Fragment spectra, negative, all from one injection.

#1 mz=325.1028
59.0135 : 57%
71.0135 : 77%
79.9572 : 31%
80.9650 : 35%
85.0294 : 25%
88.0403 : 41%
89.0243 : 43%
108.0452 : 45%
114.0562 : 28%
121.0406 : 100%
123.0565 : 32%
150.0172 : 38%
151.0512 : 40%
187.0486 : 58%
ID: Small ions: 123.0565 C6H7N2O-, 114.0562 C5H8NO2-, 108.0452 C6H6NO-, 89.0243 C3H5O3-, 88.0403 C3H6NO2-, 85.0294 C4H5O2-, 71.0135 C3H3O2-, 59.0135 C2H3O2-. Candidate ion formulas, none certain: C14H17N2O7-, score 0.19. Observed at 754 s. Collision energy 77.

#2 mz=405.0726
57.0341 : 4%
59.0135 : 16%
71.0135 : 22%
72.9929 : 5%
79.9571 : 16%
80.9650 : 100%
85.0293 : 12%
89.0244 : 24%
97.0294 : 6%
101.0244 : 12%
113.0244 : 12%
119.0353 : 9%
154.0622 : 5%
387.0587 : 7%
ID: Small ions: 113.0244 C5H5O3-, 101.0244 C4H5O3-, 97.0294 C5H5O2-, 89.0244 C3H5O3-, 85.0293 C4H5O2-, 71.0135 C3H3O2-, 59.0135 C2H3O2-. Candidate ion formulas, none certain: C13H17N4O9S-, score 0.17. Observed at 755 s. Collision energy 77.

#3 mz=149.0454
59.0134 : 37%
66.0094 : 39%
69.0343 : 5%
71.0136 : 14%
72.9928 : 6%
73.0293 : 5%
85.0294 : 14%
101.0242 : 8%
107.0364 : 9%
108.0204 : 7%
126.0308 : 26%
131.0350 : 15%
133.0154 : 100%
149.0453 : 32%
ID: The ion is C5H9O5-. Observed at 756 s. Collision energy 77.

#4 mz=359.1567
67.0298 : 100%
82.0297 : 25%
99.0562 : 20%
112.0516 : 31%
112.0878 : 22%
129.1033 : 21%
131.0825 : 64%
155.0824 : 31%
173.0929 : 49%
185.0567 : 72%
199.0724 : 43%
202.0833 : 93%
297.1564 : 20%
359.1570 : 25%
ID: Candidate ion formulas, none certain: C14H23N4O7-, score 0.87. The first would be C14H24N4O7 as [M-H]-. Assuming C14H23N4O7-: peaks explained: 297.1564 C13H21N4O4-, 202.0833 C7H12N3O4-, 199.0724 C8H11N2O4-, 185.0567 C7H9N2O4-, 173.0929 C7H13N2O3-, 155.0824 C7H11N2O2-, 131.0825 C5H11N2O2-, 129.1033 C6H13N2O-, 112.0878 C5H10N3-, 112.0516 C4H6N3O-, 99.0562 C4H7N2O-, 82.0297 C4H4NO-, 67.0298 C3H3N2-. Observed at 758 s. Collision energy 77.

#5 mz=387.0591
59.0135 : 20% C2H3O2-
71.0136 : 22% C3H3O2-
72.9928 : 7% C2HO3-
79.9571 : 12%
80.9650 : 100% HO3S-
82.9608 : 25%
85.0293 : 13% C4H5O2-
89.0243 : 18% C3H5O3-
101.0243 : 13% C4H5O3-
113.0243 : 9% C5H5O3-
119.0350 : 4% C4H7O4-
ID: Ion C12H19O12S-, likely [M-H]- of C12H20O12S; structure open. (p = 0.86). Observed at 758 s. Collision energy 77.

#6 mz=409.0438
59.0134 : 15% C2H3O2-
71.0136 : 27% C3H3O2-
79.9572 : 100%
80.9650 : 62% HO3S-
85.0294 : 18% C4H5O2-
97.0295 : 16% C5H5O2-
102.9471 : 19% NaO3S-
113.0241 : 12% C5H5O3-
125.0242 : 26% C6H5O3-
126.0324 : 13% C6H6O3-•
144.9581 : 11% C2H2NaO4S-
174.9683 : 16% C3H4NaO5S-
188.9838 : 14% C4H6NaO5S-
216.9788 : 16% C5H6NaO6S-
ID: Ion formula probably C12H18NaO12S-. This ion alone may not settle the call. (p = 0.69). Observed at 758 s. Collision energy 77.

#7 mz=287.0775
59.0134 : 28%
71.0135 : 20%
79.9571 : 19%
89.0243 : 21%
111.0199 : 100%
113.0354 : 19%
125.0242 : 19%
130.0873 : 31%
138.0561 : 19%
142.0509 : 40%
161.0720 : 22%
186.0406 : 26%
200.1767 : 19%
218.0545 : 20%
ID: Small ions: 142.0509 C6H8NO3-, 138.0561 C7H8NO2-, 125.0242 C6H5O3-, 113.0354 C4H5N2O2-, 111.0199 C4H3N2O2-, 89.0243 C3H5O3-, 71.0135 C3H3O2-, 59.0134 C2H3O2-. The spectrum may be mixed. Observed at 761 s. Collision energy 77.

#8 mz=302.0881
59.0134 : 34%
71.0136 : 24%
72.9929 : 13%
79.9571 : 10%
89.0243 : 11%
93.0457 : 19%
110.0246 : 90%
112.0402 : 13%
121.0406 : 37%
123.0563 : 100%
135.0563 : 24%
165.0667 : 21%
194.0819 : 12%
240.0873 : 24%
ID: Small ions: 123.0563 C6H7N2O-, 112.0402 C5H6NO2-, 110.0246 C5H4NO2-, 93.0457 C5H5N2-, 89.0243 C3H5O3-, 72.9929 C2HO3-, 71.0136 C3H3O2-, 59.0134 C2H3O2-. Observed at 761 s. Collision energy 77.

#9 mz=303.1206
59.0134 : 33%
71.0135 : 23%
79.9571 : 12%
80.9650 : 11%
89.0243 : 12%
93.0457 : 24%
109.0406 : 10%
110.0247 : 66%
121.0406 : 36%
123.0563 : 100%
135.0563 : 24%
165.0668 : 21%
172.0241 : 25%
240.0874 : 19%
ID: Losses from the precursor: C6H12O6 to 123.0563. Small ions: 123.0563 C6H7N2O-, 110.0247 C5H4NO2-, 109.0406 C5H5N2O-, 93.0457 C5H5N2-, 89.0243 C3H5O3-, 71.0135 C3H3O2-, 59.0134 C2H3O2-. Candidate ion formulas, none certain: C12H19N2O7-, score 0.24. Observed at 761 s. Collision energy 77.

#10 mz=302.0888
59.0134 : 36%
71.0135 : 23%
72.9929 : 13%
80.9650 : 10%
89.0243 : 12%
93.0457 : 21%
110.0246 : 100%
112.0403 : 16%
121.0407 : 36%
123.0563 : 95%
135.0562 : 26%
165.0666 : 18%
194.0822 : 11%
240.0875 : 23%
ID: Small ions: 123.0563 C6H7N2O-, 112.0403 C5H6NO2-, 110.0246 C5H4NO2-, 93.0457 C5H5N2-, 89.0243 C3H5O3-, 72.9929 C2HO3-, 71.0135 C3H3O2-, 59.0134 C2H3O2-. Candidate ion formulas, none certain: C13H12N5O4-, score 0.19. Observed at 762 s. Collision energy 77.

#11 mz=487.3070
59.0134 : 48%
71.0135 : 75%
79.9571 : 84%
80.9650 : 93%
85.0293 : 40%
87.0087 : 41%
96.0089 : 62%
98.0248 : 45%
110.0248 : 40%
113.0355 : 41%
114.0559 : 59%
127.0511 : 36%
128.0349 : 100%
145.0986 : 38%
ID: Small ions: 145.0986 C6H13N2O2-, 128.0349 C5H6NO3-, 127.0511 C5H7N2O2-, 114.0559 C5H8NO2-, 113.0355 C4H5N2O2-, 110.0248 C5H4NO2-, 98.0248 C4H4NO2-, 96.0089 C4H2NO2-, 87.0087 C3H3O3-, 85.0293 C4H5O2-, 71.0135 C3H3O2-, 59.0134 C2H3O2-. Observed at 762 s. Collision energy 77.

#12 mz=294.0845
56.9954 : 40%
59.9849 : 73%
66.0094 : 42%
71.0136 : 40% C3H3O2-
80.9650 : 30%
106.0284 : 46% C4H2N4-•
133.0155 : 91%
149.0343 : 35% C5H3N5O-•
150.0420 : 90% C5H4N5O-
176.0576 : 87% C7H6N5O-
188.9392 : 100%
204.0526 : 55% C8H6N5O2- loss of C3H6O3
206.9497 : 59%
221.1541 : 38%
ID: The ion is C11H12N5O5-. (p = 0.97). Observed at 765 s. Collision energy 77.

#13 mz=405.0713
57.0341 : 5% C3H5O-
59.0134 : 19% C2H3O2-
69.0342 : 7% C4H5O-
71.0135 : 22% C3H3O2-
72.9928 : 5% C2HO3-
79.9571 : 17%
80.9650 : 100% HO3S-
85.0293 : 15% C4H5O2-
89.0242 : 22% C3H5O3-
101.0243 : 17% C4H5O3-
113.0244 : 11% C5H5O3-
119.0348 : 7% C4H7O4-
154.0619 : 6%
387.0608 : 7% C12H19O12S- loss of H2O
ID: Ion formula probably C12H21O13S-. This ion alone may not settle the call. (p = 0.66). Observed at 765 s. Collision energy 77.

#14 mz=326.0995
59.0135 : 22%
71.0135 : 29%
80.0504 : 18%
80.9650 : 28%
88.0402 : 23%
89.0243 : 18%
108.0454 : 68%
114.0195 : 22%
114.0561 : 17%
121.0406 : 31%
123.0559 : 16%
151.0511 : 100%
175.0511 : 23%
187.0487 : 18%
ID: Candidate ion formulas, none certain: C13H16N3O7-, score 0.82. Assuming C13H16N3O7-: fragments: 175.0511 C9H7N2O2-, 151.0511 C7H7N2O2-, 123.0559 C6H7N2O-, 121.0406 C6H5N2O-, 114.0561 C5H8NO2-, 114.0195 C4H4NO3-, 108.0454 C6H6NO-, 89.0243 C3H5O3-, 88.0402 C3H6NO2-, 80.0504 C5H6N-, 71.0135 C3H3O2-, 59.0135 C2H3O2-. Observed at 765 s. Collision energy 77.

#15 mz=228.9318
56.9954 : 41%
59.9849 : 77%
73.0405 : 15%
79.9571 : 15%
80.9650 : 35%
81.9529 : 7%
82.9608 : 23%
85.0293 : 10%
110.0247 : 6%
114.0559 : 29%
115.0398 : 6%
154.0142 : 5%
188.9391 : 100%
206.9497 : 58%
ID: No annotation. Observed at 768 s. Collision energy 77.

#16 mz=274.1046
71.0136 : 35% C3H3O2-
73.0292 : 42% C3H5O2-
79.9571 : 39%
80.9650 : 54%
85.0294 : 53% C4H5O2-
88.0402 : 34% C3H6NO2-
98.0246 : 100% C4H4NO2-
113.0355 : 41% C4H5N2O2-
114.0559 : 37% C5H8NO2-
140.0828 : 89% C6H10N3O-
145.0981 : 31% C6H13N2O2-
173.0929 : 32% C7H13N2O3-
188.9389 : 26%
230.1146 : 60% C9H16N3O4- loss of CO2
ID: Ion formula probably C10H16N3O6-. (p = 0.77). Observed at 768 s. Collision energy 77.

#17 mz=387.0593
59.0134 : 20% C2H3O2-
71.0136 : 19% C3H3O2-
79.9572 : 7%
80.9650 : 100% HO3S-
85.0294 : 12% C4H5O2-
89.0243 : 19% C3H5O3-
101.0243 : 14% C4H5O3-
113.0244 : 12% C5H5O3-
119.0348 : 5% C4H7O4-
387.0593 : 5% C12H19O12S- precursor
ID: Ion C12H19O12S-, likely [M-H]- of C12H20O12S; structure open. (p = 0.88). Observed at 769 s. Collision energy 77.

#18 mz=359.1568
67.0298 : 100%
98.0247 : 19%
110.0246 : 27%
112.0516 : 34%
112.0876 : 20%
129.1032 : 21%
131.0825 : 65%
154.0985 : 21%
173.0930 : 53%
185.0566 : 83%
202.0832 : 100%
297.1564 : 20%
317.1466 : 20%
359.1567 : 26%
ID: Losses from the precursor: C2H2O to 317.1466. Candidate ion formulas, none certain: C14H23N4O7-, score 0.85. Assuming C14H23N4O7-: fragment formulas: 317.1466 C12H21N4O6-, 297.1564 C13H21N4O4-, 202.0832 C7H12N3O4-, 185.0566 C7H9N2O4-, 173.0930 C7H13N2O3-, 154.0985 C7H12N3O-, 131.0825 C5H11N2O2-, 129.1032 C6H13N2O-, 112.0876 C5H10N3-, 112.0516 C4H6N3O-, 110.0246 C5H4NO2-, 98.0247 C4H4NO2-, 67.0298 C3H3N2-. Observed at 769 s. Collision energy 77.

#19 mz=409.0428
71.0135 : 23% C3H3O2-
79.9572 : 100%
80.9650 : 70% HO3S-
85.0293 : 19% C4H5O2-
97.0294 : 15% C5H5O2-
99.0451 : 16% C5H7O2-
102.9471 : 16% NaO3S-
113.0241 : 13% C5H5O3-
125.0243 : 29% C6H5O3-
126.0324 : 16% C6H6O3-•
135.0063 : 16% C5H4NaO3-
174.9681 : 20% C3H4NaO5S-
188.9841 : 15% C4H6NaO5S-
216.9787 : 22% C5H6NaO6S-
ID: Ion C12H18NaO12S-, likely [M+Na-2H]- of C12H20O12S; structure open. This ion alone may not settle the call. (p = 0.79). Observed at 769 s. Collision energy 77.

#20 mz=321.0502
59.0135 : 10% C2H3O2-
71.0136 : 11% C3H3O2-
78.9589 : 100% O3P-
79.9572 : 7%
80.9650 : 17%
85.0294 : 6% C4H5O2-
87.0086 : 7% C3H3O3-
96.9601 : 6%
96.9695 : 13% H2O4P-
125.0356 : 20% C5H5N2O2-
128.0354 : 5% C5H6NO3-
176.9956 : 5% C5H6O5P-
195.0063 : 8% C5H8O6P-
ID: Tentatively Thymidine 5'-monophosphate, Cc1cn(C2CC(O)C(COP(=O)(O)O)O2)c(=O)nc1O or a related isomer (C10H15N2O8P, [M-H]-). (p = 0.51) The spectrum may be mixed. Observed at 769 s. Collision energy 77.
Possible structures for C10H15N2O8P [M-H]- (probability): Thymidine 5'-monophosphate, Cc1cn(C2CC(O)C(COP(=O)(O)O)O2)c(=O)nc1O: 10%; Cc1cn(C2CC(OP(=O)(O)O)C(CO)O2)c(=O)[nH]c1=O: 6%; other: 84%

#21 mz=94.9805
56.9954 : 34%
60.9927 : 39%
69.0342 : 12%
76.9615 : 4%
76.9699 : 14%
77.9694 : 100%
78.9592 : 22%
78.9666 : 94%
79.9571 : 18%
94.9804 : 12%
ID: Likely inorganic or metal-containing ion. (p = 0.80). Observed at 770 s. Collision energy 77.

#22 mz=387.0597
59.0135 : 15% C2H3O2-
71.0135 : 17% C3H3O2-
79.9572 : 11%
80.9650 : 100% HO3S-
82.9608 : 14%
85.0294 : 11% C4H5O2-
87.0086 : 6% C3H3O3-
89.0243 : 16% C3H5O3-
101.0243 : 12% C4H5O3-
113.0243 : 7% C5H5O3-
135.0297 : 4% C4H7O5-
200.0715 : 6%
ID: Ion C12H19O12S-, likely [M-H]- of C12H20O12S; structure open. (p = 0.86). Observed at 772 s. Collision energy 77.

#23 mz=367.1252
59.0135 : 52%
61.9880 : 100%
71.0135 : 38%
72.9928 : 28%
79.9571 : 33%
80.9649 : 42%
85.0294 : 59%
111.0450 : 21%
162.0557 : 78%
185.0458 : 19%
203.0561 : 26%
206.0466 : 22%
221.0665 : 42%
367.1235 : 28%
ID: Losses from the precursor: C6H10O4 to 221.0665. Small ions: 111.0450 C6H7O2-, 85.0294 C4H5O2-, 72.9928 C2HO3-, 71.0135 C3H3O2-, 59.0135 C2H3O2-. Candidate ion formulas, none certain: C15H19N4O7-, score 0.27. Observed at 772 s. Collision energy 77.

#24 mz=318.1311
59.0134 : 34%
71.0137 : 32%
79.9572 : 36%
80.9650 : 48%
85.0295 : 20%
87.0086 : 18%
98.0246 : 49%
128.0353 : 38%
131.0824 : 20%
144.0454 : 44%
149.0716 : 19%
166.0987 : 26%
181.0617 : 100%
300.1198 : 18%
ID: Losses from the precursor: H2O to 300.1198. Small ions: 131.0824 C5H11N2O2-, 128.0353 C5H6NO3-, 98.0246 C4H4NO2-, 87.0086 C3H3O3-, 85.0295 C4H5O2-, 71.0137 C3H3O2-, 59.0134 C2H3O2-. Observed at 772 s. Collision energy 77.

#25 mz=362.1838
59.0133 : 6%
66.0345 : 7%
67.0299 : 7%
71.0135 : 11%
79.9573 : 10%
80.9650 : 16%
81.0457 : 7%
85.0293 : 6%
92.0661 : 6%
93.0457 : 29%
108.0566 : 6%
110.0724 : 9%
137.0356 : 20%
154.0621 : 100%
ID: Small ions: 154.0621 C6H8N3O2-, 110.0724 C5H8N3-, 108.0566 C5H6N3-, 93.0457 C5H5N2-, 85.0293 C4H5O2-, 81.0457 C4H5N2-, 71.0135 C3H3O2-, 67.0299 C3H3N2-, 66.0345 C4H4N-, 59.0133 C2H3O2-. Candidate ion formulas, none certain: C17H24N5O4-, score 0.10. Observed at 773 s. Collision energy 77.

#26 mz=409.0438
71.0135 : 33% C3H3O2-
79.9572 : 100%
80.9650 : 77% HO3S-
85.0293 : 23% C4H5O2-
97.0294 : 18% C5H5O2-
99.0451 : 22% C5H7O2-
102.9470 : 16% NaO3S-
113.0244 : 15% C5H5O3-
125.0240 : 28% C6H5O3-
126.0327 : 15% C6H6O3-•
135.0061 : 15% C5H4NaO3-
174.9678 : 18% C3H4NaO5S-
188.9841 : 19% C4H6NaO5S-
216.9794 : 15% C5H6NaO6S-
ID: Ion formula probably C12H18NaO12S-. This ion alone may not settle the call. (p = 0.65). Observed at 773 s. Collision energy 77.

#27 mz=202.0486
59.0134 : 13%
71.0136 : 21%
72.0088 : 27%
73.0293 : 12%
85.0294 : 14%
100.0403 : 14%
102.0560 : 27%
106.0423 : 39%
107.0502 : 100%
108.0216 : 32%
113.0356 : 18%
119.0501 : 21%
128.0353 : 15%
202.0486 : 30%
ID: Candidate ion formulas, none certain: C4H13NO6P-, score 0.80. Assuming C4H13NO6P-: assigned ions: 102.0560 C4H8NO2-, 100.0403 C4H6NO2-, 85.0294 C4H5O2-, 73.0293 C3H5O2-, 72.0088 C2H2NO2-, 71.0136 C3H3O2-, 59.0134 C2H3O2-. Observed at 775 s. Collision energy 77.

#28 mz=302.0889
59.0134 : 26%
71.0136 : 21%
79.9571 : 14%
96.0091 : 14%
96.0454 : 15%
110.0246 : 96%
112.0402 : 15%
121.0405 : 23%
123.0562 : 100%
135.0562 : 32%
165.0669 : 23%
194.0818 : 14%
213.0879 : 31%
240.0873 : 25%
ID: Small ions: 123.0562 C6H7N2O-, 112.0402 C5H6NO2-, 110.0246 C5H4NO2-, 96.0454 C5H6NO-, 96.0091 C4H2NO2-, 71.0136 C3H3O2-, 59.0134 C2H3O2-. Candidate ion formulas, none certain: C13H12N5O4-, score 0.28. Observed at 776 s. Collision energy 77.

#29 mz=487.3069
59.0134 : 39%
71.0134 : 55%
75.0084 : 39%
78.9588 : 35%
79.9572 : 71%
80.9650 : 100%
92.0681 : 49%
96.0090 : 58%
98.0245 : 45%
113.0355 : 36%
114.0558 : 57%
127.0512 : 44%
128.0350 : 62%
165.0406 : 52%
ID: Small ions: 128.0350 C5H6NO3-, 127.0512 C5H7N2O2-, 114.0558 C5H8NO2-, 113.0355 C4H5N2O2-, 98.0245 C4H4NO2-, 96.0090 C4H2NO2-, 75.0084 C2H3O3-, 71.0134 C3H3O2-, 59.0134 C2H3O2-. Observed at 777 s. Collision energy 77.

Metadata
Source given for the study: Mus musculus
MS platform: Thermo Q Exactive Orbitrap
Preparation in this study: Stool homogenized in 50% acetonitrile, extracted with cold methanol containing labelled internal standards; 10 uL injected on HILIC (ZIC-pHILIC) LC-MS, Q Exactive Orbitrap, full scan with polarity switching, 85-1275 m/z; IDEOM processing.
Study design: Germ-free NOD mice were colonized with stool microbiota from human trial participants who did or did not respond to short-chain fatty acid biotherapy. Stool metabolomes of the pups were compared between mice receiving responder and non-responder microbiota.
Sample metadata: chromatography: HILIC; Merck SeQuant ZIC-pHILIC (150 x 2.1mm,5um); material: Feces
Project: Human to mouse microbiota transfer model demonstrates disease-modifying effects of the short-chain fatty acid biotherapy modified microbiota
